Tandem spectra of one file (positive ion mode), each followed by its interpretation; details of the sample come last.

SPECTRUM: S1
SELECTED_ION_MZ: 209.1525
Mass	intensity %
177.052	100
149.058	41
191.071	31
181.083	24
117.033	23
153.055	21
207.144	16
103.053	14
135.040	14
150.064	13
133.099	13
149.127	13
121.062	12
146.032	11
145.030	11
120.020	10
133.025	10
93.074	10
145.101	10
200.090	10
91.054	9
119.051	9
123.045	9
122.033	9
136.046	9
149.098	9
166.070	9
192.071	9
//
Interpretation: Best ion formula, uncertain: C13H21O2+. This scan alone may not settle the call. Much of the strong signal is not assigned to this ion. It comes off at 179 s.

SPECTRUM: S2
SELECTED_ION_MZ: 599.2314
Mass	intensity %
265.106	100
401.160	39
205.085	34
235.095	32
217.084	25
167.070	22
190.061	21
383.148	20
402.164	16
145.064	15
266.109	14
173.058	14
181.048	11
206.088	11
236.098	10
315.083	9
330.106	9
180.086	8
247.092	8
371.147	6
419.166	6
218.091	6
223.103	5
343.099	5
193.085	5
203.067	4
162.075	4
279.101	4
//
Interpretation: Best ion formula, uncertain: C28H39O14+. This scan alone may not settle the call. It comes off at 180 s.
Annotated peaks: m/z 145.064 C10H9O+; m/z 167.070 C9H11O3+; m/z 173.058 C11H9O2+; m/z 181.048 C9H9O4+; m/z 193.085 C11H13O3+; m/z 203.067 C12H11O3+; m/z 205.085 C12H13O3+; m/z 217.084 C13H13O3+; m/z 235.095 C13H15O4+; m/z 247.092 C14H15O4+; m/z 265.106 C14H17O5+; m/z 279.101 C18H15O3+; m/z 315.083 C17H15O6+; m/z 343.099 C15H19O9+; m/z 371.147 C21H23O6+; m/z 419.166 C22H27O8+
Ranked candidates for C28H38O14 [M+H]+: COc1cc(C2OC(c3cc(OC)c(OC4OC(CO)C(O)C(O)C4O)c(OC)c3)C(CO)C2CO)cc(OC)c1O: 13%; ligraminol B, COc1cc(C2OC(c3cc(OC)c(O)c(OC)c3)C(COC3OC(CO)C(O)C(O)C3O)C2CO)cc(OC)c1O: 8%; something else: 79%

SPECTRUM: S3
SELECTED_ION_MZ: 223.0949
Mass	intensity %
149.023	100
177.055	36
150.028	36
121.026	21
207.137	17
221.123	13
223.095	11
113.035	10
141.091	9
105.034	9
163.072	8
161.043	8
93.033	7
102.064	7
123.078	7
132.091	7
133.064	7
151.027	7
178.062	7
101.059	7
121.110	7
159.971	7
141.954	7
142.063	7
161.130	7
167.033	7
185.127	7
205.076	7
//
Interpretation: Best ion formula, uncertain: C12H15O4+. It comes off at 277 s.
Annotated peaks: m/z 93.033 C6H5O+; m/z 101.059 C5H9O2+; m/z 105.034 C7H5O+; m/z 123.078 C8H11O+; m/z 133.064 C9H9O+; m/z 141.091 C8H13O2+; m/z 149.023 C8H5O3+; m/z 167.033 C8H7O4+; m/z 177.055 C10H9O3+; m/z 223.095 precursor
Ranked candidates for C12H14O4 [M+H]+: Diethyl phthalate, CCOC(=O)c1ccccc1C(=O)OCC: 26%; Monobutyl phthalate, CCCCOC(=O)c1ccccc1C(=O)O: 8%; something else: 66%

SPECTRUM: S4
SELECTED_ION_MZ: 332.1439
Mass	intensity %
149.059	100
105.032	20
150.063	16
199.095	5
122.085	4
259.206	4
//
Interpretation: Tentatively Diethylene glycol dibenzoate, O=C(OCCOCCOC(=O)c1ccccc1)c1ccccc1 or a related isomer (C18H18O5, [M+NH4]+). It comes off at 296 s.
Annotated peaks: m/z 105.032 C7H5O+; m/z 149.059 C9H9O2+; m/z 199.095 C10H15O4+
Ranked candidates for C18H18O5 [M+NH4]+: Diethylene glycol dibenzoate, O=C(OCCOCCOC(=O)c1ccccc1)c1ccccc1: 26%; something else: 74%

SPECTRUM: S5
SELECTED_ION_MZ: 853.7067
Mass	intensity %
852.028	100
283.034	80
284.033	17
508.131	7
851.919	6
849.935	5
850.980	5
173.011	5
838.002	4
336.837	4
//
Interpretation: Best ion formula, uncertain: C54H94NO6+. What was isolated is the M+1 isotope of that ion. It comes off at 553 s.

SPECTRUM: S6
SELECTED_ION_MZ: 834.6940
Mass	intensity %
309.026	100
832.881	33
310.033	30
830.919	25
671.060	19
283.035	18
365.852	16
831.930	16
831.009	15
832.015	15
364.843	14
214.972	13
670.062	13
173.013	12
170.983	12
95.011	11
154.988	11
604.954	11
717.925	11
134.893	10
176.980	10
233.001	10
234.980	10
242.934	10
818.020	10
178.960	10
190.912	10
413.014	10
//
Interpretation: Best ion formula, uncertain: C54H92NO5+. Another ion of the same compound would help confirm this. Much of the strong signal is not assigned to this ion. It comes off at 557 s.

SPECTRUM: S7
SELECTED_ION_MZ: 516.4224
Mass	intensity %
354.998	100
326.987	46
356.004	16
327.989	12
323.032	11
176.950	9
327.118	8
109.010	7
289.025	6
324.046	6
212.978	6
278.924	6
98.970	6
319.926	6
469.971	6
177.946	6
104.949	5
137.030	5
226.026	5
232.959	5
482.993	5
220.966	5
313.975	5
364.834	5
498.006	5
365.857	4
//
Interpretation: The ion is C29H58NO6+. This scan alone may not settle the call. Much of the strong signal is not assigned to this ion. It comes off at 571 s.

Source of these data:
Species: Homo sapiens
MS platform: maXis
Material: skin swab
Dataset: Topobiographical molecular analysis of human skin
